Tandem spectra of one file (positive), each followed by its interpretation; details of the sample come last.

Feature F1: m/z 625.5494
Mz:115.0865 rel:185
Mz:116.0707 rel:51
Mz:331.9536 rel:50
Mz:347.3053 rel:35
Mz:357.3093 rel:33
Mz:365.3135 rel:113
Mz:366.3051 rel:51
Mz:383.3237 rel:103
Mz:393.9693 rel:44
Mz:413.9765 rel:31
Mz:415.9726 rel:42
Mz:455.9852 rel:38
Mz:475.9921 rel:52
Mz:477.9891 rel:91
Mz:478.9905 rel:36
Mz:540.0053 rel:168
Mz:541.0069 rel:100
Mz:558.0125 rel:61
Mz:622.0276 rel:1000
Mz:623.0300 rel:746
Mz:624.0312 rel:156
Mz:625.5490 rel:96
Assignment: Ion formula C37H73N2O5+; adduct and structure open. Much of the strong signal is not assigned to this ion. It comes off at 6.9 min.

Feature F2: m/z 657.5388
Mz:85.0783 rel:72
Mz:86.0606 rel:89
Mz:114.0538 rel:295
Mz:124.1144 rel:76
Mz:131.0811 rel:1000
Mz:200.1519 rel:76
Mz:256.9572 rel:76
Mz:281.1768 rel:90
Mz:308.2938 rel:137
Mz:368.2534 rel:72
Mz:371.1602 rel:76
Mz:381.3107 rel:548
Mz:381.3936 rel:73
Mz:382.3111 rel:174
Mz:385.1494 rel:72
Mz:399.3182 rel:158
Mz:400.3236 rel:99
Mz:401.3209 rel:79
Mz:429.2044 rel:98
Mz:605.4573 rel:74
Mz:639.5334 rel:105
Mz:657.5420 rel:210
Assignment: Mass differences fit H2O to 639.5334. Low-mass fragments fit 86.0606 C4H8NO+. No formula scored well. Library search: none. It comes off at 6.3 min.

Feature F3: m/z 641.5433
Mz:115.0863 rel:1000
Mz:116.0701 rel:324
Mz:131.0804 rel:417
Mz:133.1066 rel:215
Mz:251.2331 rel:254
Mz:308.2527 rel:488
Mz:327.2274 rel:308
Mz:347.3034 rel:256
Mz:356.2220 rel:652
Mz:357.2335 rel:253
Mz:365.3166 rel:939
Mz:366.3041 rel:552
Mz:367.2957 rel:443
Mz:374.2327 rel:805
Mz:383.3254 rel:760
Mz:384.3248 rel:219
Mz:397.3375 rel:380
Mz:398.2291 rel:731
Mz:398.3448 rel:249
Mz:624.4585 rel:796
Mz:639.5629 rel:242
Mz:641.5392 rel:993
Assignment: Low-mass fragments fit 116.0701 C5H10NO2+, 115.0863 C5H11N2O+. No formula scored well. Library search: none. It comes off at 7.7 min.

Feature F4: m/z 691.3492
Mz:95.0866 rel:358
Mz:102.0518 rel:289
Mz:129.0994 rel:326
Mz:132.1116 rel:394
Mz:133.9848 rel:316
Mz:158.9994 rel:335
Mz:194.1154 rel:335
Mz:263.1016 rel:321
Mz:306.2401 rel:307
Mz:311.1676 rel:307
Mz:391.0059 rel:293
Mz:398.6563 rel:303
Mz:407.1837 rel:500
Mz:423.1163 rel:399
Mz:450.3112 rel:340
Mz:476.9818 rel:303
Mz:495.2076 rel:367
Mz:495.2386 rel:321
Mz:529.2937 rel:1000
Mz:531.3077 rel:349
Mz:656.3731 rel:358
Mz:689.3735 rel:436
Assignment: Mass differences fit C6H10O5 to 529.2937. Low-mass fragments fit 132.1116 C5H14N3O+, 95.0866 C7H11+. No formula scored well. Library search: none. It comes off at 6.7 min.

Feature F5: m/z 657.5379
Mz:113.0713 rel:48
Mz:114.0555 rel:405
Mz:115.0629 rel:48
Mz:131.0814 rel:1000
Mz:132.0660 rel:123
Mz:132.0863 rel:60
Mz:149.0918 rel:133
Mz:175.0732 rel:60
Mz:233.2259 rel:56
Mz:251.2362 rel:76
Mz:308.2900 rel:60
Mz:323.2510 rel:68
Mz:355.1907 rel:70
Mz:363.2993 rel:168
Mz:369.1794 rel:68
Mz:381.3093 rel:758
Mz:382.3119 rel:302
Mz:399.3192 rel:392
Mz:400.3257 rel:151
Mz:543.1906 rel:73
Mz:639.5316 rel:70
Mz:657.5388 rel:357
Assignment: Ion formula probably C37H73N2O7+. Estimated probability 0.81. It comes off at 7.3 min.
Peaks:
- 657.5388 precursor
- 639.5316 C37H71N2O6+ (loss of H2O)
- 399.3192 C22H43N2O4+
- 381.3093 C22H41N2O3+
- 251.2362 C17H31O+
- 233.2259 C17H29+
- 175.0732 C6H11N2O4+
- 149.0918 C5H13N2O3+
- 132.0660 C5H10NO3+
- 131.0814 C5H11N2O2+
- 114.0555 C5H8NO2+
- 113.0713 C5H9N2O+

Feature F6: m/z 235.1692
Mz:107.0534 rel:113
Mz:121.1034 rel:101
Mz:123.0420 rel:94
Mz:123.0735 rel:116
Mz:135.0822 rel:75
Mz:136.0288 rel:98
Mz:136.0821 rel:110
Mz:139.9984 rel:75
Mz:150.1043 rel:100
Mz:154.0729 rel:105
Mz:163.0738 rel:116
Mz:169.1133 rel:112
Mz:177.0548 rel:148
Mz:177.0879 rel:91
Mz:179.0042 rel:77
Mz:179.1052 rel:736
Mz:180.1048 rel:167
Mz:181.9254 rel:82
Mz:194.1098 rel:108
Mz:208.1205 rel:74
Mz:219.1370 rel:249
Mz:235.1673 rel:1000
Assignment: Ion formula probably C15H23O2+. It comes off at 6.7 min.

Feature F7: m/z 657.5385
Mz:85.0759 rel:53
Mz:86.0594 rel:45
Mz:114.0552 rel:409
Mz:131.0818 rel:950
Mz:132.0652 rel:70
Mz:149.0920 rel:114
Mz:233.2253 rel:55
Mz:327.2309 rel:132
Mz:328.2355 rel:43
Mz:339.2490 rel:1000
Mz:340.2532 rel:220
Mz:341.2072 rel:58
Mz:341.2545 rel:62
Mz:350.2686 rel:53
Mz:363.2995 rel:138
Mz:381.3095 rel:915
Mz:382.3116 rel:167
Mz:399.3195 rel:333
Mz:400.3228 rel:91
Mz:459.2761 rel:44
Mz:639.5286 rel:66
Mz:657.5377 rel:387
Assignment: Ion formula probably C37H73N2O7+. Estimated probability 0.81. It comes off at 7.5 min.
Peaks:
- 657.5377 precursor
- 639.5286 C37H71N2O6+ (loss of H2O)
- 399.3195 C22H43N2O4+
- 381.3095 C22H41N2O3+
- 350.2686 C21H36NO3+
- 341.2072 C17H29N2O5+
- 339.2490 C15H35N2O6+
- 149.0920 C5H13N2O3+
- 132.0652 C5H10NO3+
- 131.0818 C5H11N2O2+
- 114.0552 C5H8NO2+
- 86.0594 C4H8NO+
- 85.0759 C4H9N2+

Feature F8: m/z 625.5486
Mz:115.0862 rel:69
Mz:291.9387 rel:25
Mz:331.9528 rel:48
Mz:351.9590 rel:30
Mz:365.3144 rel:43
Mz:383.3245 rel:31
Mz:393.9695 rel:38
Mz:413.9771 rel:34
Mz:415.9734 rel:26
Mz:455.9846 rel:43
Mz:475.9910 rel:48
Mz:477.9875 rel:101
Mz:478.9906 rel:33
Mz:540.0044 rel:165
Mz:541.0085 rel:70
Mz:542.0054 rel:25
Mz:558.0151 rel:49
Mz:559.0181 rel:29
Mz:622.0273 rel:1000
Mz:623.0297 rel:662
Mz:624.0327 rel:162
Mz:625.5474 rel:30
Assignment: Ion formula C37H73N2O5+; adduct and structure open. This scan alone may not settle the call. Much of the strong signal is not assigned to this ion. It comes off at 6.5 min.

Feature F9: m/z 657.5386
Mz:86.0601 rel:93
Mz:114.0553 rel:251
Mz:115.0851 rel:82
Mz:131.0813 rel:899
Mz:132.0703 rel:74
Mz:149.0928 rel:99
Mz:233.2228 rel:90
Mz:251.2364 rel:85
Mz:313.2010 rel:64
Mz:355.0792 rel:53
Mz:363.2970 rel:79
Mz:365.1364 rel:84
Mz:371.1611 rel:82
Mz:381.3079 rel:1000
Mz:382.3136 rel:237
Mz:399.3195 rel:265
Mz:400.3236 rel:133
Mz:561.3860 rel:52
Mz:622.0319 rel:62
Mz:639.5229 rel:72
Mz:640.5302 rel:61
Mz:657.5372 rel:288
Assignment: Ion formula probably C37H73N2O7+. Estimated probability 0.81. It comes off at 6.9 min.
Peaks:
- 657.5372 precursor
- 399.3195 C22H43N2O4+
- 381.3079 C22H41N2O3+
- 313.2010 C17H29O5+
- 251.2364 C17H31O+
- 233.2228 C12H29N2O2+
- 149.0928 C5H13N2O3+
- 131.0813 C5H11N2O2+
- 115.0851 C5H11N2O+
- 114.0553 C5H8NO2+
- 86.0601 C4H8NO+

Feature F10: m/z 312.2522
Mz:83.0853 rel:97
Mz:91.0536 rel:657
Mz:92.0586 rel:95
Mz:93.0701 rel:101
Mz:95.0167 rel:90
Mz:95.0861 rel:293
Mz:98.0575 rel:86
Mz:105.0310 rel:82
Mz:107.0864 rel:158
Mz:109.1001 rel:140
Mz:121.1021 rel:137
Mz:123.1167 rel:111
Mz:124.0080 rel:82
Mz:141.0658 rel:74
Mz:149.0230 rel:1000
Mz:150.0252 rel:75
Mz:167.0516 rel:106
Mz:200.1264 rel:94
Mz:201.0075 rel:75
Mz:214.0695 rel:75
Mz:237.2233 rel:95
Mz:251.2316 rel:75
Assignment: Ion formula probably C18H34NO3+. Estimated probability 0.63. It comes off at 7.0 min.
Peaks:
- 237.2233 C16H29O+ (loss of C2H5NO2)
- 200.1264 C10H18NO3+
- 123.1167 C9H15+
- 121.1021 C9H13+
- 109.1001 C8H13+
- 107.0864 C8H11+
- 95.0861 C7H11+
- 93.0701 C7H9+
- 91.0536 C7H7+
- 83.0853 C6H11+

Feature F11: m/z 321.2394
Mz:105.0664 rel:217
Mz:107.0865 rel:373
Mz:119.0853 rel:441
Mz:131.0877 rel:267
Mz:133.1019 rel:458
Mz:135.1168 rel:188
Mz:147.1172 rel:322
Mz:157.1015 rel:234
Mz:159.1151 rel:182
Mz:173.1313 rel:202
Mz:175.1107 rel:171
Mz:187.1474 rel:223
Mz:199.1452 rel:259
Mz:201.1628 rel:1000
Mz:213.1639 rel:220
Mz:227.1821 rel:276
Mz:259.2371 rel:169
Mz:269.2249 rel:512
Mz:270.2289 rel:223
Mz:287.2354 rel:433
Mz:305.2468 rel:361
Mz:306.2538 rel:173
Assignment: Ion formula probably C20H33O3+. Estimated probability 0.71. It comes off at 7.4 min.
Peaks:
- 227.1821 C17H23+ (loss of C3H10O3)
- 201.1628 C15H21+
- 187.1474 C14H19+
- 175.1107 C12H15O+
- 173.1313 C13H17+
- 159.1151 C12H15+
- 157.1015 C12H13+
- 147.1172 C11H15+
- 135.1168 C10H15+
- 133.1019 C10H13+
- 119.0853 C9H11+
- 107.0865 C8H11+

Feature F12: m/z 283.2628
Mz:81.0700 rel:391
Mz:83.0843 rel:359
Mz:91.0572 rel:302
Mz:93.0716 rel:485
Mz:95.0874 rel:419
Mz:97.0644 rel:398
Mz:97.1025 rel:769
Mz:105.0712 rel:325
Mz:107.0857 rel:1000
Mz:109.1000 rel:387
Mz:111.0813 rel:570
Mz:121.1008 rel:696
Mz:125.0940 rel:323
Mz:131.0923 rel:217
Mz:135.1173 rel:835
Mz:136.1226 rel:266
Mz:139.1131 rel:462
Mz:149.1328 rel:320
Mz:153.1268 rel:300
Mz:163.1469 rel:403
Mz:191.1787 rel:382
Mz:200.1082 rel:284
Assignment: Likely formula C18H34O2 ([M+H]+, ion C18H35O2+). Estimated probability 0.83. It comes off at 7.3 min.
Peaks:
- 153.1268 C10H17O+
- 149.1328 C11H17+
- 139.1131 C9H15O+
- 135.1173 C10H15+
- 121.1008 C9H13+
- 111.0813 C7H11O+
- 109.1000 C8H13+
- 107.0857 C8H11+
- 105.0712 C8H9+
- 97.1025 C7H13+
- 97.0644 C6H9O+
- 95.0874 C7H11+
- 93.0716 C7H9+
- 83.0843 C6H11+
- 81.0700 C6H9+

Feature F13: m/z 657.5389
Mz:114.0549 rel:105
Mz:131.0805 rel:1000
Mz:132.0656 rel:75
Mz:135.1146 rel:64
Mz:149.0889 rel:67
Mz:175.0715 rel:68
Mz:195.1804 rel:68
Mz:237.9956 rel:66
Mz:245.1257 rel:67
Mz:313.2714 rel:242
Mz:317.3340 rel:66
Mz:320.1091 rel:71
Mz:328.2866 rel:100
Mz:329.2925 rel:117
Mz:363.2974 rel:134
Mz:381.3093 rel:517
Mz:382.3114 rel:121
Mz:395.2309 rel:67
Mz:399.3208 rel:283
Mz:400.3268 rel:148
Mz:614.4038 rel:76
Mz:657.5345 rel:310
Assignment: No formula scored well. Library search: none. It comes off at 6.3 min.

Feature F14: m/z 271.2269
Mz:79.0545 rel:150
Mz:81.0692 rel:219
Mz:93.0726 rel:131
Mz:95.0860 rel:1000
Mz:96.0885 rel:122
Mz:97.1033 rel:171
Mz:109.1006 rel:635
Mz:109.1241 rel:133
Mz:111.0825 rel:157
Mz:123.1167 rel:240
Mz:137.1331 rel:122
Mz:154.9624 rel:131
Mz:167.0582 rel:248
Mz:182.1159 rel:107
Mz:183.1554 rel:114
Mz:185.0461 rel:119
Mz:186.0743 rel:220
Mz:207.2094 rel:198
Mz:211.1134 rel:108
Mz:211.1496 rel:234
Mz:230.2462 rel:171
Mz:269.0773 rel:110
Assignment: Ion formula probably C16H31O3+. It comes off at 6.4 min.

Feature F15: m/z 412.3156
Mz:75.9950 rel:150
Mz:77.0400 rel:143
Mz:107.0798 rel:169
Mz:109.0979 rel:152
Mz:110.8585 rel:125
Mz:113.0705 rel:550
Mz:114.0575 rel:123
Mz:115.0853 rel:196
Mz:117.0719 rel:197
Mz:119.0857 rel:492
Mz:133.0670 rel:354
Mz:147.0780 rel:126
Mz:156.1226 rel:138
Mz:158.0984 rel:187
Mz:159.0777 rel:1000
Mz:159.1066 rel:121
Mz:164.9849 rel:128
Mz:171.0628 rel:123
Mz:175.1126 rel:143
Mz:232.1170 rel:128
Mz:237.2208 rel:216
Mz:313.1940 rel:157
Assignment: Ion formula probably C22H42N3O4+. This scan alone may not settle the call. Estimated probability 0.69. It comes off at 6.4 min.
Peaks:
- 237.2208 C16H29O+
- 175.1126 C12H15O+
- 159.0777 C6H11N2O3+
- 158.0984 C11H12N+
- 147.0780 C5H11N2O3+
- 119.0857 C9H11+
- 117.0719 C9H9+
- 115.0853 C5H11N2O+
- 113.0705 C5H9N2O+
- 107.0798 C3H11N2O2+
- 77.0400 C6H5+

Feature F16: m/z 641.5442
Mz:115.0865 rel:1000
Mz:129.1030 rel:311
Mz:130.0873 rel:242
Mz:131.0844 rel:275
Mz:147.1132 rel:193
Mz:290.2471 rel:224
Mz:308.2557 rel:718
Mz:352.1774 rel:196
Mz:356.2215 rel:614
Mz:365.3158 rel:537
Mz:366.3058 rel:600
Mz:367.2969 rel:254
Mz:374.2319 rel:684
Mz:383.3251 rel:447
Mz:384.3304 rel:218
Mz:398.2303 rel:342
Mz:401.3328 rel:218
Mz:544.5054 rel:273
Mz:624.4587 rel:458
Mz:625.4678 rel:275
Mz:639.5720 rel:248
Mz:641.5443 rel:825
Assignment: Low-mass fragments fit 115.0865 C5H11N2O+. No formula scored well. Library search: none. It comes off at 7.8 min.

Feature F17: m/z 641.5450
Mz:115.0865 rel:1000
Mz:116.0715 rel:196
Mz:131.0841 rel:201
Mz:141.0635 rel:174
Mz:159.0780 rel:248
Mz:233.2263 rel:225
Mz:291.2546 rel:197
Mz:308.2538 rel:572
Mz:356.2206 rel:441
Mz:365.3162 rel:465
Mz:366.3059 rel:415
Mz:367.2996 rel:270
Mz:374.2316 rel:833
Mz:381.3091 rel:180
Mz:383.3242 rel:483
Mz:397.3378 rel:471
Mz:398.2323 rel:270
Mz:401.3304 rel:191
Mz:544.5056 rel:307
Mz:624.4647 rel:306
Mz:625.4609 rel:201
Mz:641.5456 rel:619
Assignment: Ion formula probably C37H73N2O6+. This spectrum alone may not be enough to confirm it. Estimated probability 0.65. It comes off at 7.8 min.
Peaks:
- 641.5456 precursor
- 544.5056 C36H66NO2+ (loss of CH7NO4)
- 401.3304 C23H45O5+
- 383.3242 C22H43N2O3+
- 381.3091 C22H41N2O3+
- 367.2996 C21H39N2O3+
- 365.3162 C22H41N2O2+
- 291.2546 C16H35O4+
- 233.2263 C17H29+
- 159.0780 C6H11N2O3+
- 131.0841 C10H11+
- 116.0715 C5H10NO2+
- 115.0865 C5H11N2O+

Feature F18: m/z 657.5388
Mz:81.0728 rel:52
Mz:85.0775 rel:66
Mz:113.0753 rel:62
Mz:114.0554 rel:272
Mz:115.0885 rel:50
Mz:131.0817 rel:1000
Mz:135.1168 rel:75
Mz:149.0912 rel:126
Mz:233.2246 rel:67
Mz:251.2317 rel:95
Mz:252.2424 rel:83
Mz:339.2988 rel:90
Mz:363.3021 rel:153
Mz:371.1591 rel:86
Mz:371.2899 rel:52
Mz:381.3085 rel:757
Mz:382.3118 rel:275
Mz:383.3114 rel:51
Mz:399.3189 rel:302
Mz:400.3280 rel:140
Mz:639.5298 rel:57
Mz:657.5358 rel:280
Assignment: Ion formula probably C37H73N2O7+. Estimated probability 0.81. It comes off at 6.9 min.
Peaks:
- 657.5358 precursor
- 639.5298 C37H71N2O6+ (loss of H2O)
- 399.3189 C22H43N2O4+
- 381.3085 C22H41N2O3+
- 371.2899 C20H39N2O4+
- 339.2988 C20H39N2O2+
- 149.0912 C5H13N2O3+
- 135.1168 C10H15+
- 131.0817 C5H11N2O2+
- 115.0885 C5H11N2O+
- 114.0554 C5H8NO2+
- 85.0775 C4H9N2+

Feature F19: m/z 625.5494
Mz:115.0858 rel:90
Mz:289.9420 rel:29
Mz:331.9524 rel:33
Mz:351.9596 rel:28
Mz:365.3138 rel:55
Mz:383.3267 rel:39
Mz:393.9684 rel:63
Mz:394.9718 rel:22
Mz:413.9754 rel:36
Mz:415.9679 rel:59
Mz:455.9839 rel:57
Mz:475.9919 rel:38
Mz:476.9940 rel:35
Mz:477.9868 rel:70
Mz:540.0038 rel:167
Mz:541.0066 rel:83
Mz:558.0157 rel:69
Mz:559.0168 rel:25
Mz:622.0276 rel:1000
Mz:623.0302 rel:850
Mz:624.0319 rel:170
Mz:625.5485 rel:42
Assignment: Ion formula C37H73N2O5+; adduct and structure open. Much of the strong signal is not assigned to this ion. It comes off at 6.5 min.

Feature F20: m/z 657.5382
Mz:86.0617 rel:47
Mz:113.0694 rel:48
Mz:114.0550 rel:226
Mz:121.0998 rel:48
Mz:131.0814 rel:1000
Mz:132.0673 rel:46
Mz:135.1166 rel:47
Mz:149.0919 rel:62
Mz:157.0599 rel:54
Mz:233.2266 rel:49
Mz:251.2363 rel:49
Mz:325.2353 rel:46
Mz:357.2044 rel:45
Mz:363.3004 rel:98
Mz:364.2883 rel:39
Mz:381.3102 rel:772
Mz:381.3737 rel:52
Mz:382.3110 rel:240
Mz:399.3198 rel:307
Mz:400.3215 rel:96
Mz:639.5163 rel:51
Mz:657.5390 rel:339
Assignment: Ion formula probably C37H73N2O7+. Estimated probability 0.81. It comes off at 7.2 min.
Peaks:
- 657.5390 precursor
- 399.3198 C22H43N2O4+
- 381.3737 C25H49O2+
- 381.3102 C22H41N2O3+
- 251.2363 C17H31O+
- 233.2266 C17H29+
- 157.0599 C6H9N2O3+
- 149.0919 C5H13N2O3+
- 135.1166 C10H15+
- 132.0673 C5H10NO3+
- 131.0814 C5H11N2O2+
- 121.0998 C9H13+
- 114.0550 C5H8NO2+
- 113.0694 C5H9N2O+
- 86.0617 C4H8NO+

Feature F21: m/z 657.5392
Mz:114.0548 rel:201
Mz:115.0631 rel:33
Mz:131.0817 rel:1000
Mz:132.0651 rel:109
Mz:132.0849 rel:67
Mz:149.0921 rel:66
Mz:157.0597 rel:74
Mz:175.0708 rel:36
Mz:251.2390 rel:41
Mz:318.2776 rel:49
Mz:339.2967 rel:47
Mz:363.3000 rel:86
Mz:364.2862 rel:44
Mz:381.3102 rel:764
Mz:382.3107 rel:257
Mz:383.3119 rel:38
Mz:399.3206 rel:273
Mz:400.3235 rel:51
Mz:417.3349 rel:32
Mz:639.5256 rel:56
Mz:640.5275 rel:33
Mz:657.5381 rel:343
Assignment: Likely formula C37H72N2O7 ([M+H]+, ion C37H73N2O7+). Estimated probability 0.70. It comes off at 7.8 min.
Peaks:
- 657.5381 precursor
- 639.5256 C37H71N2O6+ (loss of H2O)
- 399.3206 C22H43N2O4+
- 381.3102 C22H41N2O3+
- 318.2776 C21H36NO+
- 251.2390 C17H31O+
- 157.0597 C6H9N2O3+
- 149.0921 C5H13N2O3+
- 132.0651 C5H10NO3+
- 131.0817 C5H11N2O2+
- 114.0548 C5H8NO2+

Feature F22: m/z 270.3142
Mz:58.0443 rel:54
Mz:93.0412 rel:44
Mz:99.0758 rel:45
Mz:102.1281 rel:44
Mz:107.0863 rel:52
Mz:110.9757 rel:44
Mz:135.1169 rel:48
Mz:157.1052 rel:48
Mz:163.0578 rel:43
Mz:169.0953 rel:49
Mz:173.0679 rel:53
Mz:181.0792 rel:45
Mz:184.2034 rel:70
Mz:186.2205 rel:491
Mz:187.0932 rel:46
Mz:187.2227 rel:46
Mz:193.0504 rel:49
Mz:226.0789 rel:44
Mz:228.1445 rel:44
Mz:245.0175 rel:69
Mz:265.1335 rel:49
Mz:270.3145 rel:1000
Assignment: Ion formula probably C18H40N+. Class: Organonitrogen compounds. Estimated probability 0.70. It comes off at 6.2 min.
Peaks:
- 270.3145 precursor
- 186.2205 C12H28N+ (loss of C6H12)
- 102.1281 C6H16N+

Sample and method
Source given for the study: environmental samples
MS platform: maXis
Preparation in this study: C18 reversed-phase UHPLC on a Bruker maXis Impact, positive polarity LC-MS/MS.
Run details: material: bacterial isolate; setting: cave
Project: Cave Bacteria Metabolic Profiling
